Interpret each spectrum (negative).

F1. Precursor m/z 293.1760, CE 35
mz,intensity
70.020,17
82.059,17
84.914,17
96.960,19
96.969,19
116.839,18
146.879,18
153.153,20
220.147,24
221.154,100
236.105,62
Ion formula C17H25O4-; adduct and structure open. A better scan would help confirm this. tR 687 s.
Peak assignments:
220.147: C14H20O2-•
221.154: C14H21O2- loss of C3H4O2
236.105: C13H16O4-•

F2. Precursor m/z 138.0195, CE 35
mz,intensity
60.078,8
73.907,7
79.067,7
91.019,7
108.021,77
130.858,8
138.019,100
Tentatively 2-nitrophenol, O=[N+]([O-])c1ccccc1O (C6H5NO3, [M-H]-). tR 684 s.

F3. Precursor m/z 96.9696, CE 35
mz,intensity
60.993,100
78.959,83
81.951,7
Ion CH2ClO3-, likely [M-H]- of CH3ClO3; structure open. A better scan would help confirm this. tR 684 s.
Possible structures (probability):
chloromethanetriol, OC(O)(O)Cl as [M-H]- 0.28
Carbonic acid, O=C(O)O as [M+Cl]- 0.04
something else 0.68
Peak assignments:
60.993: CHO3- loss of HCl
78.959: CClO2- loss of H2O

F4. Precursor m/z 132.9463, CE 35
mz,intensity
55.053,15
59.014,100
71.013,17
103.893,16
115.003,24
Unassigned. tR 684 s.

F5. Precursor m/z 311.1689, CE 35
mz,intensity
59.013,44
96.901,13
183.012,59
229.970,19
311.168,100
Ion C17H27O3S-, likely [M-H]- of C17H28O3S; structure open. Likely class: Benzene and substituted derivatives. A better scan would help confirm this. tR 683 s.
Possible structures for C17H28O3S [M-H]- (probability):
4-undecan-3-ylbenzenesulfonic acid, CCCCCCCCC(CC)c1ccc(S(=O)(=O)O)cc1 0.05
C11-LAS, CCCCCCC(CCCC)c1ccc(S(=O)(=O)O)cc1 0.05
4-undecan-4-ylbenzenesulfonic acid, CCCCCCCC(CCC)c1ccc(S(=O)(=O)O)cc1 (in silico) 0.03
4-undecylbenzenesulfonic acid, CCCCCCCCCCCc1ccc(S(=O)(=O)O)cc1 0.03
something else 0.84
Peak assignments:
59.013: C2H3O2-
183.012: C8H7O3S-
311.168: C17H27O3S- precursor

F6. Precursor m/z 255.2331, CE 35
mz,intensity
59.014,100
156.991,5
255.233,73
Ion C16H31O2-, likely [M-H]- of C16H32O2; structure open. tR 686 s.
Possible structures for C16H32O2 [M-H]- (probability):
Tetradecyl acetate, CCCCCCCCCCCCCCOC(C)=O 0.25
something else 0.75
Peak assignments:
59.014: C2H3O2-
255.233: C16H31O2- precursor

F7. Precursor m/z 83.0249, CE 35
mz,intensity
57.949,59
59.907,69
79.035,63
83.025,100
Ion formula C3H3N2O-; adduct and structure open. A better scan would help confirm this. Some main peaks are unassigned, so the spectrum may be mixed. tR 687 s.

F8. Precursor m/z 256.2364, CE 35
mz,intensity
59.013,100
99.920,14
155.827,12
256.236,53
Ion formula C16H31O2-; adduct and structure open. The selected precursor is its M+1 isotope peak. tR 686 s.

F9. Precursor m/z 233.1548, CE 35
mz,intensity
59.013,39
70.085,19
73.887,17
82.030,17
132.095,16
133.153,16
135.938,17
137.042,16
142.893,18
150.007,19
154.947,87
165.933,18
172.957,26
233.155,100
Tentative composition C15H21O2-. A better scan would help confirm this. Some main peaks are unassigned, so the spectrum may be mixed. tR 687 s.

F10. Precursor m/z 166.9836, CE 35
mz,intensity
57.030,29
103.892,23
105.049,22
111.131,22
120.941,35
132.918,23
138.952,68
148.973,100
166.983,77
Reads as inorganic or metal-containing ion. A better scan would help confirm this. tR 684 s.

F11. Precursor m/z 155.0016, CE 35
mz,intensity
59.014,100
Tentative composition C3H7O5S-. This spectrum alone may not be enough to confirm it. tR 684 s.
Possible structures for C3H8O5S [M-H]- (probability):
LLQ, O=S(=O)(O)CC(O)CO 0.45
2,2-dihydroxypropane-1-sulfonic acid, CC(O)(O)CS(=O)(=O)O 0.03
something else 0.52
Peak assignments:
59.014: C2H3O2- loss of CH4O3S

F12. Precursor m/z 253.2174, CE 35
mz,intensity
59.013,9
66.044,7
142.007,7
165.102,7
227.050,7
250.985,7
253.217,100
Tentative composition C16H29O2-. tR 685 s.

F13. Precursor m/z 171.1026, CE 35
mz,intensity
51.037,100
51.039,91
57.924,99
Tentative composition C9H15O3-. Some main peaks are unassigned, so the spectrum may be mixed. tR 685 s.

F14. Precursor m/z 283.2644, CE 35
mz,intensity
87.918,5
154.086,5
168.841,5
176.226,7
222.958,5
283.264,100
Tentative composition C18H35O2-. tR 686 s.

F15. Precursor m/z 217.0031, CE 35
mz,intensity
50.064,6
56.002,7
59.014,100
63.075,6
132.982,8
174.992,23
Neutral losses: C2H2O to 174.992. tR 684 s.

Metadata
Organism: Vibrio cholerae
Mass spectrometer: Thermo Fusion Orbitrap
Study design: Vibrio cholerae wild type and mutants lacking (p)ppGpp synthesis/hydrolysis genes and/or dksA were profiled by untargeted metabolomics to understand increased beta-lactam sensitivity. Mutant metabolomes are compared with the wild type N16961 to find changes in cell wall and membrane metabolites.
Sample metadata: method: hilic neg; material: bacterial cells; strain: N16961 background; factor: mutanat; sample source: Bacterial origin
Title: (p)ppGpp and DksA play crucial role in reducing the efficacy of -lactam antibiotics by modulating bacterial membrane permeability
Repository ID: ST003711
